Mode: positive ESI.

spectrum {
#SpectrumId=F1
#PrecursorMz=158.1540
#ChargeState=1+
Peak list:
1) MZ=158.1538 ab=999 ion=C9H20NO+ precursor
2) MZ=148.0182 ab=31
3) MZ=130.0078 ab=33
4) MZ=125.0025 ab=208
5) MZ=120.0235 ab=18
6) MZ=116.1071 ab=16
7) MZ=112.1121 ab=16
8) MZ=106.9921 ab=122
9) MZ=102.0916 ab=402 ion=C5H12NO+ loss of C4H8
10) MZ=97.0079 ab=147
11) MZ=88.0761 ab=32 ion=C4H10NO+ loss of C5H10
12) MZ=78.9976 ab=42
13) MZ=74.0607 ab=16 ion=C3H8NO+ loss of C6H12
14) MZ=57.0705 ab=144 ion=C4H9+
}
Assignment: Likely formula C9H19NO ([M+H]+, ion C9H20NO+). Elutes at 4.7 min.

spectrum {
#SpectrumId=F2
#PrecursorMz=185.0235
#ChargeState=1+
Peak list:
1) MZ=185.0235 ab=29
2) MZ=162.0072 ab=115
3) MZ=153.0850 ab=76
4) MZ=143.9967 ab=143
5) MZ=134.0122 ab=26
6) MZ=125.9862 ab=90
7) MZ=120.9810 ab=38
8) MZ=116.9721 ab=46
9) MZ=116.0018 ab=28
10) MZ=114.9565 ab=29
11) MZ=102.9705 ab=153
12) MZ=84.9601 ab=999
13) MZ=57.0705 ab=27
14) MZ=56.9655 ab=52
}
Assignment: Likely calcium adduct ion: CaC5H9N2O3+. Elutes at 4.8 min.

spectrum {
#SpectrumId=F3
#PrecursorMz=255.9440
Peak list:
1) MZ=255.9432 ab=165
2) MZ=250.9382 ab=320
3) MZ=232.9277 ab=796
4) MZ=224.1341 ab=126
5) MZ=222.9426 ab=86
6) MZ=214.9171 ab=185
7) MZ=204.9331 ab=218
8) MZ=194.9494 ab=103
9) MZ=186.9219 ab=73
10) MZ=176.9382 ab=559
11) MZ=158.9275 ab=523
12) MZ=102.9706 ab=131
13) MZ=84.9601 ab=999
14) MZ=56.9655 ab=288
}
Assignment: Likely inorganic or metal-containing ion. Elutes at 4.9 min.

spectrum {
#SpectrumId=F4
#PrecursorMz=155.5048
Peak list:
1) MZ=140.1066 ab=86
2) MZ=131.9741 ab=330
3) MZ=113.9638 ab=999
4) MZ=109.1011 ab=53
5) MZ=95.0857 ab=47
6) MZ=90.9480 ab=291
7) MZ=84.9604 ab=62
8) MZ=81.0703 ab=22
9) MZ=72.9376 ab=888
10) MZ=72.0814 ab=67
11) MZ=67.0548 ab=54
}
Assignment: Likely inorganic or metal-containing ion. Elutes at 4.9 min.

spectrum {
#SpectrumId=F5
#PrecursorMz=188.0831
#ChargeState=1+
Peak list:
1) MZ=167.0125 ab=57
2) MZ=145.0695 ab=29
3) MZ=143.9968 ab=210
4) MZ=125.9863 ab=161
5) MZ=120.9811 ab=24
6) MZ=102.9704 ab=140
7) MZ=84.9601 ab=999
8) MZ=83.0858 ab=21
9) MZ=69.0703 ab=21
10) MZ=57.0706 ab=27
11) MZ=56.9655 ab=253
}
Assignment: Likely calcium adduct ion: CaC6H16N2O2+. Elutes at 4.9 min.

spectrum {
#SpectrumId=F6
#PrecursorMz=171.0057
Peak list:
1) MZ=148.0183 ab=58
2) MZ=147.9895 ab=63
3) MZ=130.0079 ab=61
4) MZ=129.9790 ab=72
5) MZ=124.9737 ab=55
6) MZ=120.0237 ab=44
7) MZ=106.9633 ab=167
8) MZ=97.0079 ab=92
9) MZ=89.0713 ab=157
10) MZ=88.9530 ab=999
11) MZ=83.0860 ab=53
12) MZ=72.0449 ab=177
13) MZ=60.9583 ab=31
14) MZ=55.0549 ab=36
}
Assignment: No confident formula. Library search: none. Elutes at 5.0 min.

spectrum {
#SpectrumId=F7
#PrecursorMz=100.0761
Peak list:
1) MZ=100.0760 ab=999 ion=C5H10NO+ precursor
2) MZ=83.0860 ab=97
3) MZ=83.0495 ab=310 ion=C5H7O+ loss of NH3
4) MZ=83.0243 ab=67
5) MZ=83.0133 ab=141
6) MZ=82.0292 ab=72
7) MZ=72.0813 ab=85 ion=C4H10N+ loss of CO
8) MZ=72.0450 ab=52 ion=C3H6NO+ loss of C2H4
9) MZ=58.9615 ab=48
10) MZ=58.0656 ab=26 ion=C3H8N+ loss of C2H2O
11) MZ=57.0706 ab=355 ion=C4H9+ loss of HNCO
12) MZ=56.0502 ab=44 ion=C3H6N+ loss of C2H4O
13) MZ=55.0549 ab=448 ion=C4H7+ loss of CH3NO
14) MZ=55.0185 ab=47 ion=C3H3O+ loss of C2H7N
}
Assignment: Likely formula C5H9NO ([M+H]+, ion C5H10NO+). Elutes at 5.0 min.

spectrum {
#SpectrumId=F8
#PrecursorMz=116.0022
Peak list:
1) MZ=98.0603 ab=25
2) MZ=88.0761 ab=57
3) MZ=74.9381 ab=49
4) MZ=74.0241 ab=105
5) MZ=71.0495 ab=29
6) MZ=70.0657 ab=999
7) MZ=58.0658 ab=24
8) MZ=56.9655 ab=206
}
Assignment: No confident formula. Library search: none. Elutes at 5.0 min.

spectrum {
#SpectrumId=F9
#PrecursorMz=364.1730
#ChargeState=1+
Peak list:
1) MZ=364.1722 ab=999 ion=C17H27NNaO6+ precursor
2) MZ=340.9073 ab=18
3) MZ=322.8973 ab=13
4) MZ=304.1512 ab=142 ion=C15H23NNaO4+ loss of C2H4O2
5) MZ=244.1310 ab=24 ion=C13H19NNaO2+
6) MZ=162.1275 ab=133 ion=C11H16N+
7) MZ=145.1012 ab=18 ion=C11H13+
8) MZ=135.1174 ab=8 ion=C10H15+
9) MZ=133.0884 ab=25 ion=C9H11N+•
10) MZ=106.0654 ab=19 ion=C7H8N+
11) MZ=93.0701 ab=14 ion=C7H9+
12) MZ=84.0811 ab=18 ion=C5H10N+
13) MZ=81.0702 ab=6 ion=C6H9+
14) MZ=79.0546 ab=31 ion=C6H7+
}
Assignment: Ion formula probably C17H27NNaO6+. Elutes at 5.0 min.

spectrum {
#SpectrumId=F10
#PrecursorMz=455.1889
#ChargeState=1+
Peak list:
1) MZ=455.1887 ab=999 ion=C20H32NaO10+ precursor
2) MZ=395.1665 ab=287 ion=C18H28NaO8+ loss of C2H4O2
3) MZ=335.1463 ab=58 ion=C16H24NaO6+
4) MZ=133.1011 ab=430 ion=C10H13+
5) MZ=131.0853 ab=41 ion=C10H11+
6) MZ=123.0802 ab=15
7) MZ=119.0851 ab=16
8) MZ=107.0858 ab=19
9) MZ=105.0701 ab=543 ion=C8H9+
10) MZ=93.0702 ab=38 ion=C7H9+
11) MZ=91.0546 ab=318 ion=C7H7+
12) MZ=79.0547 ab=54 ion=C6H7+
13) MZ=67.0548 ab=34 ion=C5H7+
14) MZ=55.0549 ab=47 ion=C4H7+
}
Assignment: Likely formula C20H32O10 ([M+Na]+, ion C20H32NaO10+). Elutes at 5.0 min.

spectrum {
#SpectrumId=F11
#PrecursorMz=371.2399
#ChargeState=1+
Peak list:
1) MZ=371.2394 ab=999 ion=C18H36NaO6+ precursor
2) MZ=329.1927 ab=104 ion=C15H30NaO6+ loss of C3H6
3) MZ=107.0857 ab=6 ion=C8H11+
4) MZ=95.0859 ab=5 ion=C7H11+
5) MZ=81.0703 ab=13 ion=C6H9+
6) MZ=79.0547 ab=5 ion=C6H7+
7) MZ=56.9654 ab=8
}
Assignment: Ion formula probably C18H36NaO6+. Elutes at 5.0 min.

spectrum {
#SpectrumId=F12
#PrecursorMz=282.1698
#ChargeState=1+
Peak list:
1) MZ=162.1274 ab=999 ion=C11H16N+
2) MZ=145.1011 ab=85 ion=C11H13+
3) MZ=135.1167 ab=83 ion=C10H15+
4) MZ=134.0964 ab=69 ion=C9H12N+
5) MZ=133.0884 ab=150
6) MZ=107.0858 ab=86 ion=C8H11+
7) MZ=106.0651 ab=147 ion=C7H8N+
8) MZ=93.0702 ab=174 ion=C7H9+
9) MZ=91.0546 ab=72 ion=C7H7+
10) MZ=84.9601 ab=84
11) MZ=84.0812 ab=105 ion=C5H10N+
12) MZ=81.0704 ab=67 ion=C6H9+
13) MZ=79.0547 ab=336 ion=C6H7+
14) MZ=56.9655 ab=164
}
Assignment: Likely formula C15H23NO4 ([M+H]+, ion C15H24NO4+). Class: Carboxylic acids and derivatives. Elutes at 5.0 min.

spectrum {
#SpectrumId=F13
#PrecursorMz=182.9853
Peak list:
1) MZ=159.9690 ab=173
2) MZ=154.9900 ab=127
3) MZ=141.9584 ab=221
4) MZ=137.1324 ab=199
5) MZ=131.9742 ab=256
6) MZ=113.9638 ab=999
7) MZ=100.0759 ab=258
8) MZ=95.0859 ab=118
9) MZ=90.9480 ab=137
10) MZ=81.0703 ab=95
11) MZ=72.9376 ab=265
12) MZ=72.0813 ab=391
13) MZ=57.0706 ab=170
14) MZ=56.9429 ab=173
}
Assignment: Likely iron adduct ion: FeC5H7N2O2+. Elutes at 5.1 min.

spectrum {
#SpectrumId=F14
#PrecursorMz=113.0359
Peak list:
1) MZ=113.0347 ab=999 ion=C4H5N2O2+ precursor
2) MZ=99.0062 ab=9
3) MZ=96.0083 ab=230 ion=C4H2NO2+ loss of NH3
4) MZ=95.0493 ab=10
5) MZ=95.0243 ab=35 ion=C4H3N2O+ loss of H2O
6) MZ=90.0011 ab=30
7) MZ=71.0113 ab=13
8) MZ=70.0293 ab=388 ion=C3H4NO+ loss of HNCO
9) MZ=69.0341 ab=203
10) MZ=68.0500 ab=32
11) MZ=67.0549 ab=11
}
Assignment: [M+H]+ of C4H4N2O2; best candidate, uncertain: Uracil, O=c1cc[nH]c(=O)[nH]1. Elutes at 5.1 min.
Structure candidates for C4H4N2O2 [M+H]+, most likely first: Uracil, O=c1cc[nH]c(=O)[nH]1 (0.52) | none of these (0.48)

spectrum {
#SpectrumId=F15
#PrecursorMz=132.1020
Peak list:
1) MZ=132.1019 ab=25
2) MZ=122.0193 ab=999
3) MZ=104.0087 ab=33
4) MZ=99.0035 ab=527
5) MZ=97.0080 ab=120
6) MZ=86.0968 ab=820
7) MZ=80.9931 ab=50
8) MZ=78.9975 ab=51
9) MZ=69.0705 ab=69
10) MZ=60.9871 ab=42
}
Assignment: Ion formula C6H14NO2+; adduct and structure open. Much of the strong signal is not assigned to this ion. Elutes at 5.1 min.

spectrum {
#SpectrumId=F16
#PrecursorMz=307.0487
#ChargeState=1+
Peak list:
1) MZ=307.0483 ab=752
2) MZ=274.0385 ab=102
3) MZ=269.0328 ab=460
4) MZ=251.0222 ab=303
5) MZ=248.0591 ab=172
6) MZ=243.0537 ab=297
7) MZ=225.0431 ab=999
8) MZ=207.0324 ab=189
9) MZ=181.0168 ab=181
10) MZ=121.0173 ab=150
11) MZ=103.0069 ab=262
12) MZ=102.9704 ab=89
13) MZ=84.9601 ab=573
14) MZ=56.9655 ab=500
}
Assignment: Likely metal adduct ion. Elutes at 5.1 min.

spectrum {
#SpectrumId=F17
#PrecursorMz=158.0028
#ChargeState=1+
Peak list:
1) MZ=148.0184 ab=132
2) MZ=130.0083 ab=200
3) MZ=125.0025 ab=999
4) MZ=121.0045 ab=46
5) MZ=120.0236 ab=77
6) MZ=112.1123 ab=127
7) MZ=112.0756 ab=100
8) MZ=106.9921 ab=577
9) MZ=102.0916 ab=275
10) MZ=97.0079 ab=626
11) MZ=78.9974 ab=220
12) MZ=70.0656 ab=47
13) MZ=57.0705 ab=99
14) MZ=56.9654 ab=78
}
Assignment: Precursor loses CO to 130.0083. No confident formula. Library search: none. Elutes at 5.1 min.

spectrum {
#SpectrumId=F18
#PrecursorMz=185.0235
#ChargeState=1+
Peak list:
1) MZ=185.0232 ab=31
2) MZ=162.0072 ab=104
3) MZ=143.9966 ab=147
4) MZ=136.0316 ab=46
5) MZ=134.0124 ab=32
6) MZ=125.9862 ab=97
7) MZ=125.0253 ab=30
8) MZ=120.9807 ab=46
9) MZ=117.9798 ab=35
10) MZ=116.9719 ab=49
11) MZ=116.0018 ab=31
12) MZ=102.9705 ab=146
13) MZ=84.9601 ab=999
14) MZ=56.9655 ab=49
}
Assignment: Likely calcium adduct ion: CaC5H9N2O3+. Elutes at 5.1 min.

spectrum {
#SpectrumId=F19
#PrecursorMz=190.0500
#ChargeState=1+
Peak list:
1) MZ=155.0535 ab=37
2) MZ=149.0231 ab=999 ion=C8H5O3+ loss of C2H3N
3) MZ=141.9695 ab=28
4) MZ=132.9638 ab=29
5) MZ=121.0285 ab=114 ion=C7H5O2+ loss of C3H3NO
6) MZ=116.9857 ab=29
7) MZ=105.0700 ab=21
8) MZ=98.9757 ab=24
9) MZ=97.9916 ab=68
10) MZ=88.9528 ab=103
11) MZ=84.9602 ab=120
12) MZ=56.9655 ab=206
}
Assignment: Ion formula probably C10H8NO3+. Elutes at 5.2 min.

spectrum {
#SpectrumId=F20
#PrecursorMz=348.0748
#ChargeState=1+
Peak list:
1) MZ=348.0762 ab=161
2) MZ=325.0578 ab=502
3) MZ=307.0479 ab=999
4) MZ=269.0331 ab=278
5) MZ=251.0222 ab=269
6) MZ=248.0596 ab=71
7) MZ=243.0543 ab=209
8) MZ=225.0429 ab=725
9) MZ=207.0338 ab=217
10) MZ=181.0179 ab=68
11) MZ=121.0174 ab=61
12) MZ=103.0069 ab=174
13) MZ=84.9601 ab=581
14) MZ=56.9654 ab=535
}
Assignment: Likely metal adduct ion. Elutes at 5.2 min.

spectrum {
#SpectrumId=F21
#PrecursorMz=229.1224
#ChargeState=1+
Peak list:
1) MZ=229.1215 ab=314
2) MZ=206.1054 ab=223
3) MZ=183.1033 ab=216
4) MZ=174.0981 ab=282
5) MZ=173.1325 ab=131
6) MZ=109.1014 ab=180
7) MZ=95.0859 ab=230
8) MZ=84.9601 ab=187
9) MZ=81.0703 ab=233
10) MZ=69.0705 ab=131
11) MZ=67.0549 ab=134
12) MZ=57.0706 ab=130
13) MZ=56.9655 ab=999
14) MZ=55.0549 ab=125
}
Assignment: Fragments with one fitting formula: 173.1325 C13H17+, 109.1014 C8H13+, 95.0859 C7H11+, 81.0703 C6H9+, 69.0705 C5H9+, 67.0549 C5H7+, 57.0706 C4H9+. No confident formula. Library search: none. Elutes at 5.2 min.

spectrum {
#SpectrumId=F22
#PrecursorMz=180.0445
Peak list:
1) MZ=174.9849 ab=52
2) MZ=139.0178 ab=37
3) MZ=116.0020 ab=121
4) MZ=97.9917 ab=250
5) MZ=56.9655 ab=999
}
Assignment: Likely calcium adduct ion: CaC6H10N3O+. Elutes at 5.2 min.

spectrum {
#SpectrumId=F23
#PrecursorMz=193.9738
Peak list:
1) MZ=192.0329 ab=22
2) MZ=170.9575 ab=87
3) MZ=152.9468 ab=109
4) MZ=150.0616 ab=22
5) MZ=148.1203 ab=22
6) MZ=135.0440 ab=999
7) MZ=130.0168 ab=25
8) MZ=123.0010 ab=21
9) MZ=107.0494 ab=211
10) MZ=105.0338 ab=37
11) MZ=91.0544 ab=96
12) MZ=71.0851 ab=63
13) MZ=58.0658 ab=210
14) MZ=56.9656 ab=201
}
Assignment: No confident formula. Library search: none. Elutes at 5.2 min.

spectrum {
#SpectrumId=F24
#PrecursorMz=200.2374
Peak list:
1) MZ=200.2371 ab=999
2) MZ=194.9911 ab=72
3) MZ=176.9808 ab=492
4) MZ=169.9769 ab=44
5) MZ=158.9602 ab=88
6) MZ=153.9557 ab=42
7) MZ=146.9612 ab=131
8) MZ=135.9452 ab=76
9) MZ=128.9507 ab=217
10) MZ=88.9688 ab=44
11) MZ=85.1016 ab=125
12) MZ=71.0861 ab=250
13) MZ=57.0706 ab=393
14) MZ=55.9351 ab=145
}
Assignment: Ion formula probably C13H30N+. This spectrum alone may not be enough to confirm it. Elutes at 5.3 min.

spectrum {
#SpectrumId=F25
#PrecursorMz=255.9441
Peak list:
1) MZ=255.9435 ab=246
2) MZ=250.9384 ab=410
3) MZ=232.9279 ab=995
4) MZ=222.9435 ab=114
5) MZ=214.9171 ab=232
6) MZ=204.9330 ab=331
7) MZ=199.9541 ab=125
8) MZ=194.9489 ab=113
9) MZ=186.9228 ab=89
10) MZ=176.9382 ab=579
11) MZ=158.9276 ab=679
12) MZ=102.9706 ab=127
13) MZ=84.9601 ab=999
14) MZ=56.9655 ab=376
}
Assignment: Likely inorganic or metal-containing ion. Elutes at 5.3 min.

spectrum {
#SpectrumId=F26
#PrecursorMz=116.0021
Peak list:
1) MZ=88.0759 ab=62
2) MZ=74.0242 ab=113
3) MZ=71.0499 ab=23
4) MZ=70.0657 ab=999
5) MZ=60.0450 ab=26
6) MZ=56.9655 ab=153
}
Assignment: No confident formula. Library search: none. Elutes at 5.3 min.

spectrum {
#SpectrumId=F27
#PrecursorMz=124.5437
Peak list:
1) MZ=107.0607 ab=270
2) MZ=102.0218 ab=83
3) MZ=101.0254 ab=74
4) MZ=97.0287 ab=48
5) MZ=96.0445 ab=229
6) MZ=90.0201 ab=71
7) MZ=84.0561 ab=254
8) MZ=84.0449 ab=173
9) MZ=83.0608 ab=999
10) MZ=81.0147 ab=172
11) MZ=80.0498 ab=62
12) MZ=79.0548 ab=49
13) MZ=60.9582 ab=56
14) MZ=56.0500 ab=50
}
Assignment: No confident formula. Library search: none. Elutes at 5.3 min.

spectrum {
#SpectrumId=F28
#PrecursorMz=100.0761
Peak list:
1) MZ=100.0760 ab=999 ion=C5H10NO+ precursor
2) MZ=83.0860 ab=102
3) MZ=83.0496 ab=243 ion=C5H7O+ loss of NH3
4) MZ=83.0243 ab=49
5) MZ=83.0132 ab=116
6) MZ=82.0656 ab=27 ion=C5H8N+ loss of H2O
7) MZ=82.0292 ab=53
8) MZ=72.0812 ab=90 ion=C4H10N+ loss of CO
9) MZ=72.0449 ab=50 ion=C3H6NO+ loss of C2H4
10) MZ=71.0146 ab=32
11) MZ=57.0705 ab=288 ion=C4H9+ loss of HNCO
12) MZ=56.0501 ab=45 ion=C3H6N+ loss of C2H4O
13) MZ=55.0549 ab=428 ion=C4H7+ loss of CH3NO
14) MZ=55.0184 ab=59 ion=C3H3O+ loss of C2H7N
}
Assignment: Likely formula C5H9NO ([M+H]+, ion C5H10NO+). Elutes at 5.3 min.

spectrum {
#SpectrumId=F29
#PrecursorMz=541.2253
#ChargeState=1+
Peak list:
1) MZ=541.2252 ab=999 ion=C24H38NaO12+ precursor
2) MZ=481.2036 ab=301 ion=C22H34NaO10+ loss of C2H4O2
3) MZ=421.1815 ab=85
4) MZ=219.1372 ab=65 ion=C14H19O2+
5) MZ=173.0959 ab=112 ion=C12H13O+
6) MZ=159.1166 ab=116 ion=C12H15+
7) MZ=145.1008 ab=254 ion=C11H13+
8) MZ=131.0855 ab=482 ion=C10H11+
9) MZ=129.0697 ab=127 ion=C10H9+
10) MZ=117.0699 ab=186 ion=C9H9+
11) MZ=105.0702 ab=91 ion=C8H9+
12) MZ=91.0546 ab=157 ion=C7H7+
13) MZ=81.0703 ab=57 ion=C6H9+
14) MZ=79.0546 ab=62 ion=C6H7+
}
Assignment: Likely formula C24H38O12 ([M+Na]+, ion C24H38NaO12+). Elutes at 5.4 min.
Structure candidates for C24H38O12 [M+Na]+, most likely first: (3,5,7,9,11-pentaacetyloxy-10-methylundecyl) acetate, CC(=O)OCCC(CC(CC(CC(OC(C)=O)C(C)COC(C)=O)OC(C)=O)OC(C)=O)OC(C)=O (0.13) | CC(=O)OCCC(CC(CC(CC(CC(C)OC(C)=O)OC(C)=O)OC(C)=O)OC(C)=O)OC(C)=O (in silico) (0.09) | none of these (0.78)

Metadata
Acquired on: Q Exactive Plus
Extract: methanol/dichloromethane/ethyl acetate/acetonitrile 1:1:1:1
State: CA
Method: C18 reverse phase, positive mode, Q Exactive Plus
Material: backyard soil
Setting: city: Ladera Ranch
Title: Universtiy of Oklahoma USA soils 2019
